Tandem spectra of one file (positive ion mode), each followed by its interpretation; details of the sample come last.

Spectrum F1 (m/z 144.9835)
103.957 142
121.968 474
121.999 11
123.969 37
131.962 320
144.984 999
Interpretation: Reads as chromium adduct ion (CrC2H7NO3+). Estimated probability 0.86. Observed at 553 s.

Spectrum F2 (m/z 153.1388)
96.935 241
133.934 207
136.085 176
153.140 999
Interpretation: Tentative composition C9H17N2+. This scan alone may not settle the call. Observed at 521 s.

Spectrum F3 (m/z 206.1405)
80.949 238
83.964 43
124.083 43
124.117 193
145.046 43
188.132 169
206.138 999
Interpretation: Tentative composition C9H20NO4+. This scan alone may not settle the call. Observed at 579 s.

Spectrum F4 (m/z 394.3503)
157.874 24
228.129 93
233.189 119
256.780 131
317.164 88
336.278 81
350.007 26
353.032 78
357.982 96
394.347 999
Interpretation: Tentative composition C28H44N+. This scan alone may not settle the call. Observed at 544 s.

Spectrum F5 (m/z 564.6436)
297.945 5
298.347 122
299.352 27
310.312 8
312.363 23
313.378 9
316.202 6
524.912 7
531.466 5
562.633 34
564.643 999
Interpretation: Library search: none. Formula candidates: C39H82N+, score 0.57. If C39H82N+: fragment formulas: 312.363 C21H46N+, 298.347 C20H44N+. Observed at 493 s.

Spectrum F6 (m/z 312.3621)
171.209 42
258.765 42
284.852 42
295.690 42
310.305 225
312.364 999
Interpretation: Tentative composition C21H46N+. Observed at 579 s.

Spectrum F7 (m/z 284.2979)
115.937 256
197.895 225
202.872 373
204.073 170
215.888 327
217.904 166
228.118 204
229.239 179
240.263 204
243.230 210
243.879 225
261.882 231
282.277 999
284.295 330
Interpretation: Tentative composition C18H38NO+. This scan alone may not settle the call. Some main peaks are unassigned, so the spectrum may be mixed. Observed at 474 s.

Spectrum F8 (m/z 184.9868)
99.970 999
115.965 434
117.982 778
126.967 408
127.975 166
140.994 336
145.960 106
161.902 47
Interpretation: Reads as inorganic or metal-containing ion. This scan alone may not settle the call. Estimated probability 0.73. Observed at 584 s.

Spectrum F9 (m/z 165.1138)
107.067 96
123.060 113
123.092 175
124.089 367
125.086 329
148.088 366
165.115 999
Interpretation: The ion is C8H13N4+. This scan alone may not settle the call. Observed at 596 s.

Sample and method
MS platform: maXis
Run type: blank
Title: skin swabs
